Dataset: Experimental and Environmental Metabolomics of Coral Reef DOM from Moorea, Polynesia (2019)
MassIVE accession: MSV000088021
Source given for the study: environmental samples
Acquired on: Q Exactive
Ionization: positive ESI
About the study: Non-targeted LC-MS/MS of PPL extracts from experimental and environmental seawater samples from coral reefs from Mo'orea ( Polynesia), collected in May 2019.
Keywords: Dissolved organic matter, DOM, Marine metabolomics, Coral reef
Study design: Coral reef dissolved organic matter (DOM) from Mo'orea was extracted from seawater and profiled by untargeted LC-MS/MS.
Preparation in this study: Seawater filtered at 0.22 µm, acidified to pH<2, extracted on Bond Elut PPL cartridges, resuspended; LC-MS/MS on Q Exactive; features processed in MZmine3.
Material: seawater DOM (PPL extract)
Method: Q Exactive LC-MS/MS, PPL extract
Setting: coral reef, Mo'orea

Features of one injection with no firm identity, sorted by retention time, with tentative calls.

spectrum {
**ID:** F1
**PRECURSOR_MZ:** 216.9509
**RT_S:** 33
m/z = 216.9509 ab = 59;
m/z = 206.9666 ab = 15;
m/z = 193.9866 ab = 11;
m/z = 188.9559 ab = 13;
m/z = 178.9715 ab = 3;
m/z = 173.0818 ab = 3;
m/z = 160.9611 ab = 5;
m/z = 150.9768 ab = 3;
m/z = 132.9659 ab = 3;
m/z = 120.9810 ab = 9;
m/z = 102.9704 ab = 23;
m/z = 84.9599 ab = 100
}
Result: Reads as inorganic or metal-containing ion.

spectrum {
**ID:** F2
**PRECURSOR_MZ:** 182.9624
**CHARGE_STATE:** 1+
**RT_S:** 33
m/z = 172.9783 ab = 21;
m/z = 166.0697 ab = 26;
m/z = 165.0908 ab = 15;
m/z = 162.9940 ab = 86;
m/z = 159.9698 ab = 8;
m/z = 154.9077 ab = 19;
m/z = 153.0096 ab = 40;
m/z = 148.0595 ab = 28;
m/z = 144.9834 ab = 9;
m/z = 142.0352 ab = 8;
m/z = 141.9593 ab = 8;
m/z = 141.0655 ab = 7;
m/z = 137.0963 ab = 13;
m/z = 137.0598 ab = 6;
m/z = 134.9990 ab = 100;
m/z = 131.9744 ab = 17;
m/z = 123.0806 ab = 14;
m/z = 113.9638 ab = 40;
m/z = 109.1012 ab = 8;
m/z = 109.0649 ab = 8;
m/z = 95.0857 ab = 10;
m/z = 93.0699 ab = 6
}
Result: Reads as inorganic or metal-containing ion. A better scan would help confirm this.

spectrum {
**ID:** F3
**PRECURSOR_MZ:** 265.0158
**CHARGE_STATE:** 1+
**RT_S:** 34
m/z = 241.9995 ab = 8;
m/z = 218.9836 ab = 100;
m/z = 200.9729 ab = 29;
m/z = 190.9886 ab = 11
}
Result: Reads as metal adduct ion.

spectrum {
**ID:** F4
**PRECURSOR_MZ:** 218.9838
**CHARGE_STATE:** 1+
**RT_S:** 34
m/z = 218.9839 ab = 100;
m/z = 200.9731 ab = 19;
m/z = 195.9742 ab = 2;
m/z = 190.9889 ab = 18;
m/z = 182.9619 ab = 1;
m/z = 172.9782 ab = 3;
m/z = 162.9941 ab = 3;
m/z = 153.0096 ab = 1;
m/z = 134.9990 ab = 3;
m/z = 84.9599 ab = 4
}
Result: Reads as inorganic or metal-containing ion. A better scan would help confirm this.

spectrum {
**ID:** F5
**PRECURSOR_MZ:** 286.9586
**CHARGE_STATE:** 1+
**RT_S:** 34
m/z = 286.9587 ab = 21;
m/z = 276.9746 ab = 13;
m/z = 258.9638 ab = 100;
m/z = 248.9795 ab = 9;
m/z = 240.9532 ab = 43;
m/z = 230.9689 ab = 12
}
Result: Reads as inorganic or metal-containing ion.

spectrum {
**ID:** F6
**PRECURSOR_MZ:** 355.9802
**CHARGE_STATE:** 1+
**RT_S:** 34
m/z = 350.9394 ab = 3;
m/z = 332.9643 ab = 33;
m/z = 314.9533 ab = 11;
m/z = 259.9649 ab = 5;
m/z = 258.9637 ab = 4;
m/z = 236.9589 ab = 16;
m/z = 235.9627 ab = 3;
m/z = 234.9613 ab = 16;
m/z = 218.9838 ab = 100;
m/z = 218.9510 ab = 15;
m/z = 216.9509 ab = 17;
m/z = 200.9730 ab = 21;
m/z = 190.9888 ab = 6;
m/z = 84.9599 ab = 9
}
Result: Reads as inorganic or metal-containing ion.

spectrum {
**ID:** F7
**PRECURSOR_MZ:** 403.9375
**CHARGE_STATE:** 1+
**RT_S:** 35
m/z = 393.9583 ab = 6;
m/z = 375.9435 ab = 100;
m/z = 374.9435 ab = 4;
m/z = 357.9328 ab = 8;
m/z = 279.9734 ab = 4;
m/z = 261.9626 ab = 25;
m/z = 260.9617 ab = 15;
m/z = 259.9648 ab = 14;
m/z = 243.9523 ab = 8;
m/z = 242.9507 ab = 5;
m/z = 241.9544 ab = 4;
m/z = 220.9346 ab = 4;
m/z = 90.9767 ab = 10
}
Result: Reads as inorganic or metal-containing ion.

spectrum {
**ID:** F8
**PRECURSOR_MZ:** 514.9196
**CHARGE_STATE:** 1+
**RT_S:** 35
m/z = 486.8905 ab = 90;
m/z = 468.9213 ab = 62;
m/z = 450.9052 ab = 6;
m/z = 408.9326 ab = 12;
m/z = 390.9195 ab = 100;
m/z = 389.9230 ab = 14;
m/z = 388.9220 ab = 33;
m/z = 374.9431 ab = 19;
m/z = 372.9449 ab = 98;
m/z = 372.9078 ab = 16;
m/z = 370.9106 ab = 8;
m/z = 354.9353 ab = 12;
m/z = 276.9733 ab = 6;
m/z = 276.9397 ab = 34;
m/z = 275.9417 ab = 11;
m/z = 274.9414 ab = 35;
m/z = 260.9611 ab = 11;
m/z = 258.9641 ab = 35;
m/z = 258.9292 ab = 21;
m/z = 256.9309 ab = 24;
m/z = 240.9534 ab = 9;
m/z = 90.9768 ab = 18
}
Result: Reads as inorganic or metal-containing ion.

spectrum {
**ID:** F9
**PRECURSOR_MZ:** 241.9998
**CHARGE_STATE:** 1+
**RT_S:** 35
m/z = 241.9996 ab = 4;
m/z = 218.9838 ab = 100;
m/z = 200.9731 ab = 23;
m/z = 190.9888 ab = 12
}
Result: Reads as inorganic or metal-containing ion.

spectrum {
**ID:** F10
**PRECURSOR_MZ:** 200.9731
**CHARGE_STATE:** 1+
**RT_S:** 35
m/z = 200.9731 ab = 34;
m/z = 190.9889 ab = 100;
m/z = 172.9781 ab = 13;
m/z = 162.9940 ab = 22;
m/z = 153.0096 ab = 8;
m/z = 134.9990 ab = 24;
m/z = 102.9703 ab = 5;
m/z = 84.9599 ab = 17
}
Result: Probably not a sample metabolite as such: calcium adduct ion, CaC8H3NO3+.

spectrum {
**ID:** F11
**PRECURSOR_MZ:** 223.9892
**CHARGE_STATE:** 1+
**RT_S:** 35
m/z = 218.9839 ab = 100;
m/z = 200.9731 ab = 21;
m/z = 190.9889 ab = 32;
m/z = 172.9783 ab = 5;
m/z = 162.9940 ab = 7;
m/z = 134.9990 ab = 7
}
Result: Reads as metal adduct ion.

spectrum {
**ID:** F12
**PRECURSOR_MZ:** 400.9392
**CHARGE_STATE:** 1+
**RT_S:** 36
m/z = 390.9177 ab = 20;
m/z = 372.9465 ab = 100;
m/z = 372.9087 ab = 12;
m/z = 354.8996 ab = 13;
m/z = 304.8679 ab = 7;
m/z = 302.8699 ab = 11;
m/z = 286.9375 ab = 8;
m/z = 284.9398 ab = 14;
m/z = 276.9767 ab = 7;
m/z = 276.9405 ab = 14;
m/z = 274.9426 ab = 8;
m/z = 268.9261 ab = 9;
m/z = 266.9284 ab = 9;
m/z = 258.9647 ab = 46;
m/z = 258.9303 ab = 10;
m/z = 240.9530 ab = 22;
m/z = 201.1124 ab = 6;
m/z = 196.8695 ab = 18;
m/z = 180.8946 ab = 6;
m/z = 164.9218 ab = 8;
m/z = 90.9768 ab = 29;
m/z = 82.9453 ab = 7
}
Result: Reads as inorganic or metal-containing ion.

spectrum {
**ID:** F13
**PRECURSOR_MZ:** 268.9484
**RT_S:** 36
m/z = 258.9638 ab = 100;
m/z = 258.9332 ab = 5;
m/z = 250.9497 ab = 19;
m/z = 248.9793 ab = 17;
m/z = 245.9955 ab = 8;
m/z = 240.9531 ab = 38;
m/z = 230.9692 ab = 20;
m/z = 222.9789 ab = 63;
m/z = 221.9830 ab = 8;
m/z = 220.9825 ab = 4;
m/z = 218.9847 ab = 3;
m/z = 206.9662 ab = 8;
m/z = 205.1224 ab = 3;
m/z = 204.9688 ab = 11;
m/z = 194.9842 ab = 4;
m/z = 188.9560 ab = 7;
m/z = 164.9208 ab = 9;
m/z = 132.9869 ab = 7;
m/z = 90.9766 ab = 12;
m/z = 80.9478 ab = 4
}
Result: Reads as inorganic or metal-containing ion.

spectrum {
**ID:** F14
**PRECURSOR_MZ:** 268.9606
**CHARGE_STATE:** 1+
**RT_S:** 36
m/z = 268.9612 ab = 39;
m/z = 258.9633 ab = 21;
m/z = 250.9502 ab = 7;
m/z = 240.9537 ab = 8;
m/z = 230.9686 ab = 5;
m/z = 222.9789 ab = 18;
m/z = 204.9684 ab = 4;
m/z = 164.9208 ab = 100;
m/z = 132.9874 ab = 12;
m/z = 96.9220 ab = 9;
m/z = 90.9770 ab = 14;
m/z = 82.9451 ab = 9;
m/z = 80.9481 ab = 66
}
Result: Reads as inorganic or metal-containing ion.

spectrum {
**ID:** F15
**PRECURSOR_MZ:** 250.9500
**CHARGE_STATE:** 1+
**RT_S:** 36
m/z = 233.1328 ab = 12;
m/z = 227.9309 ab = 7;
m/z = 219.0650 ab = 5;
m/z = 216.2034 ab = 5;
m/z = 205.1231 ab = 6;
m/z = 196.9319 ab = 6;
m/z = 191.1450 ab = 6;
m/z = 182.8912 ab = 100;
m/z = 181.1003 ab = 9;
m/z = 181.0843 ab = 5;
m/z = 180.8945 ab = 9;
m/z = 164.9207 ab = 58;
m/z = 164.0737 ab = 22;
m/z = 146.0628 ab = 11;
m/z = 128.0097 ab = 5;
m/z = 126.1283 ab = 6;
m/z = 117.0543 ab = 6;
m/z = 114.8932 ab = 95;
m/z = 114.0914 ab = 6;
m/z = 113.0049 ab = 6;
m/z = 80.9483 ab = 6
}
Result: Reads as inorganic or metal-containing ion. A better scan would help confirm this.

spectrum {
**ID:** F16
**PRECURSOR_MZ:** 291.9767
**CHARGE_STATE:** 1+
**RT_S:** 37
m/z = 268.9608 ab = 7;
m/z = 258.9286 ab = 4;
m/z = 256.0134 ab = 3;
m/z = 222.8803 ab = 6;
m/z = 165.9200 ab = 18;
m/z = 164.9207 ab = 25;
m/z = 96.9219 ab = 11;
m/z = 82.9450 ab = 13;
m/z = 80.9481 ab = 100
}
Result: Reads as inorganic or metal-containing ion.

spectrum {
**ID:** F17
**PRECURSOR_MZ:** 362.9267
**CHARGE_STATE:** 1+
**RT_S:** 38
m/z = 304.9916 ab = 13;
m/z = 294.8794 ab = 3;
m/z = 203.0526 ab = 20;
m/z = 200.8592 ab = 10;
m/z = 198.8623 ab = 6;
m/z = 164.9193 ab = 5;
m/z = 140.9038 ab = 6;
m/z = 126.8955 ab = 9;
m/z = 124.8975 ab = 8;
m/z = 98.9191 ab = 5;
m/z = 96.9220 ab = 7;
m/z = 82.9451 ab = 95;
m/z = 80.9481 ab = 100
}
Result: Reads as inorganic or metal-containing ion.

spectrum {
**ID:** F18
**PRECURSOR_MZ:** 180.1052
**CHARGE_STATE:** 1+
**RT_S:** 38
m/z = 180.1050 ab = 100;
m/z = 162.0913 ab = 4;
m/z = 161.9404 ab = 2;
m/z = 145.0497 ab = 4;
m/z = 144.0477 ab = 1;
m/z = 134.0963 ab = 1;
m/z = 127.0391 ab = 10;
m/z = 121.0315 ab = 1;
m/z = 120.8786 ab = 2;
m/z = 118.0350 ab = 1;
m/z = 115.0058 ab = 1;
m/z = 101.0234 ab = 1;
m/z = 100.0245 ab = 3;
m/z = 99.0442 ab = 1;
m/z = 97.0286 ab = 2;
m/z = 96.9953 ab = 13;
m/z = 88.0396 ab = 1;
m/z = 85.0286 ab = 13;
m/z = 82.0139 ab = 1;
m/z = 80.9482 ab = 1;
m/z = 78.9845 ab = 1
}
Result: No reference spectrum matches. Formula: undetermined.

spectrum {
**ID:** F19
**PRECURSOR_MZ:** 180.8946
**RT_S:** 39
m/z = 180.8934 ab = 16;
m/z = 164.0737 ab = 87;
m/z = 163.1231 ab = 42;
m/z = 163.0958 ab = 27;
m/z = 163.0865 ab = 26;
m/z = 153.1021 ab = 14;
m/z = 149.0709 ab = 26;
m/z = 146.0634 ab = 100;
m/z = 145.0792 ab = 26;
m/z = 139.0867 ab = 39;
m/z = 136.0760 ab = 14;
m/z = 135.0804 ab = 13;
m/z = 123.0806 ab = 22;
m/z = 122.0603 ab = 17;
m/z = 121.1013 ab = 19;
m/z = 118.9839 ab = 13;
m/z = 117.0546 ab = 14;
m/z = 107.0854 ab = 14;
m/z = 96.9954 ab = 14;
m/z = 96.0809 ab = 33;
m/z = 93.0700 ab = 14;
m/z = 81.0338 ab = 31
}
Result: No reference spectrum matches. Formula: undetermined.

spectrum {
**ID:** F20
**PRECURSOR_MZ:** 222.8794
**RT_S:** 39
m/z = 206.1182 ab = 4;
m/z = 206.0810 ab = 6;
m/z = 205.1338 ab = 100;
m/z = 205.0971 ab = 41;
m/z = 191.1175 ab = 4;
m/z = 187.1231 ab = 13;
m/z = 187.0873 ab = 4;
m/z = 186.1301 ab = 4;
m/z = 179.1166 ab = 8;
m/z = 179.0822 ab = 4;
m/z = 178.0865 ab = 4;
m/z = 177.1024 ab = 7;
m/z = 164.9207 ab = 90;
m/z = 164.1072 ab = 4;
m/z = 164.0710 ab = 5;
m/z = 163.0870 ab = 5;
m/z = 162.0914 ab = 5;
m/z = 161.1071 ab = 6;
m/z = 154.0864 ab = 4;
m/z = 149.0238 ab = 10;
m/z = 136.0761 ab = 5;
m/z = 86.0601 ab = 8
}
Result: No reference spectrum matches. Formula: undetermined.

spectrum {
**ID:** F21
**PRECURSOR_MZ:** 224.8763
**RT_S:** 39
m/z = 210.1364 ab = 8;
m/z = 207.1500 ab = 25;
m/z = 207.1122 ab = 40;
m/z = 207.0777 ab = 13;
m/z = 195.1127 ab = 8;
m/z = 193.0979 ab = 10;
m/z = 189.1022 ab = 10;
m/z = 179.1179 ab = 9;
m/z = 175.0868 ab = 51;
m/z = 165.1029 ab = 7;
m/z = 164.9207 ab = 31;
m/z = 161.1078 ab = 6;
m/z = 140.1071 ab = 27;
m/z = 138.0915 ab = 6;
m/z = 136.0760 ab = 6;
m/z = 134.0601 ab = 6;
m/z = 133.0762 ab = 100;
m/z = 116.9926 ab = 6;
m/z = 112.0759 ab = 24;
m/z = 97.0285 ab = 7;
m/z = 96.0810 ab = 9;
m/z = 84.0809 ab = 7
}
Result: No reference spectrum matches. Formula: undetermined.

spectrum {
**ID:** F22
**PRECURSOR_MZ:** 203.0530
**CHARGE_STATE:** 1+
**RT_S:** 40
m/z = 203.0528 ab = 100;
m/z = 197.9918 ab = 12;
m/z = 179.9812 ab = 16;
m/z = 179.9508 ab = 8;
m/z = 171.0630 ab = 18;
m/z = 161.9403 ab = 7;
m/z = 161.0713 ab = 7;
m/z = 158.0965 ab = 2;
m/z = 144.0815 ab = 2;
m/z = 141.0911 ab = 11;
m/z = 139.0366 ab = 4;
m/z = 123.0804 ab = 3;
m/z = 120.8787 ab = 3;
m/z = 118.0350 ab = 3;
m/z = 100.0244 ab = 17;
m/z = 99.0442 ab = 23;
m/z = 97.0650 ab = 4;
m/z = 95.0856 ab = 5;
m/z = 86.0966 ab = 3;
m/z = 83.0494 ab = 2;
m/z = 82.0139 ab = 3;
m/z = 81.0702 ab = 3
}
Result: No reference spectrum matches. Formula: undetermined. Mass differences fit CH2O2 + H2O to 139.0366.
